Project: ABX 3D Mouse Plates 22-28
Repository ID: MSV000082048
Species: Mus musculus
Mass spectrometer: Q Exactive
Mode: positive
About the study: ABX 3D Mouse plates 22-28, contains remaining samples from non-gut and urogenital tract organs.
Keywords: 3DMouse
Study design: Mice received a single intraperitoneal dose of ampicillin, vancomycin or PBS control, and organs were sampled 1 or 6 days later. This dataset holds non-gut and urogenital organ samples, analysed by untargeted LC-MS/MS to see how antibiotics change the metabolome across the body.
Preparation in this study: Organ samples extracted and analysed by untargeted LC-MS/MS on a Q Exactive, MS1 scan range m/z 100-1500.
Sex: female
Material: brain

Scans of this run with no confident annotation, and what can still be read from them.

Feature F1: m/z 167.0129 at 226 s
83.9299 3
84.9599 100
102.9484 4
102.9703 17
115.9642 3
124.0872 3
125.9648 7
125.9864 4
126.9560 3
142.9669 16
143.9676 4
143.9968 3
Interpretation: Likely inorganic or metal-containing ion. Estimated probability 0.80.

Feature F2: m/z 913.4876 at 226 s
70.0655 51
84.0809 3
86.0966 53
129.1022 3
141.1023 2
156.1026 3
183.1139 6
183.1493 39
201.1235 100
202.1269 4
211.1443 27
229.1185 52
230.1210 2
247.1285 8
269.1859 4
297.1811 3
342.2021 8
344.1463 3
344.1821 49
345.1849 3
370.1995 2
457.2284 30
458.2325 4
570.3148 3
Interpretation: C41H69N8O15+; most likely C41H68N8O15 as [M+H]+. No structure assigned. Estimated probability 0.81.

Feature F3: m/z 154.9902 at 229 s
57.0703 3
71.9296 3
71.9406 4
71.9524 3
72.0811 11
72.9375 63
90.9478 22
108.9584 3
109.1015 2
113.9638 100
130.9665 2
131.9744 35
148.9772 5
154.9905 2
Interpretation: Likely inorganic or metal-containing ion. Estimated probability 0.80.

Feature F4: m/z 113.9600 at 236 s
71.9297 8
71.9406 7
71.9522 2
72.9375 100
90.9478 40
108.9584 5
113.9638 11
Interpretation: Likely inorganic or metal-containing ion. Estimated probability 0.80.

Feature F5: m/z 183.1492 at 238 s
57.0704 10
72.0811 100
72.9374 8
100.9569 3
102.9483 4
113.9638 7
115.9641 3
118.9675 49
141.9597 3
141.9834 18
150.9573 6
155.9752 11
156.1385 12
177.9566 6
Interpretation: Ion formula probably C10H19N2O+. Estimated probability 0.85.

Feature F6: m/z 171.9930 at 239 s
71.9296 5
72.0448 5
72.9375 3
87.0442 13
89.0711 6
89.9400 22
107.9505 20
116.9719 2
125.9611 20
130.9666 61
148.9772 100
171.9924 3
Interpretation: Likely inorganic or metal-containing ion. Estimated probability 0.80.

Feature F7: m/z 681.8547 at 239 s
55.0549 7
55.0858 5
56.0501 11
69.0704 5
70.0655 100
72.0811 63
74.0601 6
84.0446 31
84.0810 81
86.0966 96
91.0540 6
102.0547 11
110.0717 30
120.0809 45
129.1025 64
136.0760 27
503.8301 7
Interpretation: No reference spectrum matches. No confident formula. Fragments with one fitting formula: 129.1025 C6H13N2O+, 86.0966 C5H12N+, 84.0810 C5H10N+, 72.0811 C4H10N+, 70.0655 C4H8N+. Often a marker: 86.0966 (leucine or isoleucine immonium), 84.0810 (lysine or pipecolate immonium), 70.0655 (proline immonium); isomers are possible.

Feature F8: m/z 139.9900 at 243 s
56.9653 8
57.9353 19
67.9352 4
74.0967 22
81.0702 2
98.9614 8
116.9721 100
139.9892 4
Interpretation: Likely inorganic or metal-containing ion. Estimated probability 0.80.

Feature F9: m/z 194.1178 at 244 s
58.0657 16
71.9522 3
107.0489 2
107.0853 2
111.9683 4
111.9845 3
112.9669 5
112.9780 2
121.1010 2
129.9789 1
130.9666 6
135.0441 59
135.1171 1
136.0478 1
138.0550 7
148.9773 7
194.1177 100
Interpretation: Assigned ions: 138.0550 C7H8NO2+, 135.0441 C8H7O2+, 58.0657 C3H8N+. [M]+ of C11H16NO2; best candidate, uncertain: (4-carboxyphenyl)methyl-trimethylazanium, C[N+](C)(C)Cc1ccc(C(=O)O)cc1. Estimated probability 0.54.
Ranked candidates for C11H16NO2 [M]+: (4-carboxyphenyl)methyl-trimethylazanium, C[N+](C)(C)Cc1ccc(C(=O)O)cc1, p=0.54; (3-carboxyphenyl)methyl-trimethylazanium, C[N+](C)(C)Cc1cccc(C(=O)O)c1, p=0.06; other, p=0.40

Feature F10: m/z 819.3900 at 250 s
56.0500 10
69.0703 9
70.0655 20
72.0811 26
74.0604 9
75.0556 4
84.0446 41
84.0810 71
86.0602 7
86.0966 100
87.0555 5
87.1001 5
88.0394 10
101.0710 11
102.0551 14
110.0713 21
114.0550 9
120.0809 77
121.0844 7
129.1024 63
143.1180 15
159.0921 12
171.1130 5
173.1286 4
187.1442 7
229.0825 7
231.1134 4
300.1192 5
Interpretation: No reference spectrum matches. No confident formula. Fragments with one fitting formula: 129.1024 C6H13N2O+, 120.0809 C8H10N+, 86.0966 C5H12N+, 84.0810 C5H10N+, 84.0446 C4H6NO+. Often a marker: 120.0809 (phenylalanine immonium), 86.0966 (leucine or isoleucine immonium), 84.0810 (lysine or pipecolate immonium); isomers are possible.

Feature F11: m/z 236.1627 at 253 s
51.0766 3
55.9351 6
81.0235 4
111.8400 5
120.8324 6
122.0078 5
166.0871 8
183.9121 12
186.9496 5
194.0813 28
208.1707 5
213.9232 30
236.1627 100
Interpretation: Likely inorganic or metal-containing ion. This scan alone may not settle the call. Estimated probability 0.78.

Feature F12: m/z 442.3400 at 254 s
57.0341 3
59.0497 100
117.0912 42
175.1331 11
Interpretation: Likely PPG (7), CC(O)COC(C)COC(C)COC(C)COC(C)COC(C)COC(C)CO (C21H44O8, [M+NH4]+). Class: Organooxygen compounds. Estimated probability 0.85.
Ranked candidates for C21H44O8 [M+NH4]+: PPG (7), CC(O)COC(C)COC(C)COC(C)COC(C)COC(C)COC(C)CO, p=0.85; CC(O)COCC(C)OCC(C)OCC(C)OCC(C)OCC(C)OCC(C)O, p=0.03; other, p=0.12

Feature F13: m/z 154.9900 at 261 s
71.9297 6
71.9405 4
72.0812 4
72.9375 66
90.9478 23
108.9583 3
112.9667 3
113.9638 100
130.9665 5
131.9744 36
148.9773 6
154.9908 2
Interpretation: Likely inorganic or metal-containing ion. Estimated probability 0.80.

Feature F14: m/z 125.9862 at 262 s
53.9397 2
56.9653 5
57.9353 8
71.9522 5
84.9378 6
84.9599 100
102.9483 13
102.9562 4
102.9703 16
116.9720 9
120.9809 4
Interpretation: Likely inorganic or metal-containing ion. Estimated probability 0.80.

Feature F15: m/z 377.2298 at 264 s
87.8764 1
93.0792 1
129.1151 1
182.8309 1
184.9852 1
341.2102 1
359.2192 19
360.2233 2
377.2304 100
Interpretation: [M+Na]+ of C20H34O5; best candidate, uncertain: dinoprost, CCCCCC(O)C=CC1C(O)CC(O)C1CC=CCCCC(=O)O. Class: Fatty Acyls. Estimated probability 0.67.
Ranked candidates for C20H34O5 [M+Na]+: dinoprost, CCCCCC(O)C=CC1C(O)CC(O)C1CC=CCCCC(=O)O, p=0.67; 5-F2c-IsoP, CCCCCC=CCC1C(O)CC(O)C1C=CC(O)CCCC(=O)O, p=0.05; CCCCCC1C(=O)CC(O)C1C=CC(O)CCCCCCC(=O)O, p=0.04; CCC(O)C=CC1C(O)CC(O)C1CC=CCCCCCCC(=O)O, p=0.04; other, p=0.20

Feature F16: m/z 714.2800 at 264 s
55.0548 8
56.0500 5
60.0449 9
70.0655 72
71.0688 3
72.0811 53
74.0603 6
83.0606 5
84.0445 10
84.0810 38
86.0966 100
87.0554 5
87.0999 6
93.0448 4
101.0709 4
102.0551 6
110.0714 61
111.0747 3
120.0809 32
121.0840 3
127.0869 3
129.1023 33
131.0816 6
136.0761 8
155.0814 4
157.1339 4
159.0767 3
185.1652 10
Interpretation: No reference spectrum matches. No confident formula. Fragments with one fitting formula: 110.0714 C5H8N3+, 86.0966 C5H12N+, 84.0810 C5H10N+, 72.0811 C4H10N+, 70.0655 C4H8N+. Often a marker: 110.0714 (histidine immonium), 86.0966 (leucine or isoleucine immonium), 84.0810 (lysine or pipecolate immonium); isomers are possible.

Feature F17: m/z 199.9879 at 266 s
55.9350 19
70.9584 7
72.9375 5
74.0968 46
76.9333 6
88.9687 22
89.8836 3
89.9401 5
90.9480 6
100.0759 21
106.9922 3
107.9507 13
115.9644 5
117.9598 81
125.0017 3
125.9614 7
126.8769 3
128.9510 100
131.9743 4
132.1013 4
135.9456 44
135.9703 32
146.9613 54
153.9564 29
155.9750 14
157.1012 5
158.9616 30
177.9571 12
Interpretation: Likely inorganic or metal-containing ion. Estimated probability 0.80.

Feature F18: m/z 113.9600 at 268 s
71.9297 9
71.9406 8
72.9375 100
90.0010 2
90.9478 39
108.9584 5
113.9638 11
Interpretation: Likely inorganic or metal-containing ion. Estimated probability 0.80.

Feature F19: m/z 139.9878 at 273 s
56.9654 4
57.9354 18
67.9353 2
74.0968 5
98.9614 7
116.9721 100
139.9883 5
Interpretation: Likely inorganic or metal-containing ion. This scan alone may not settle the call. Estimated probability 0.78.
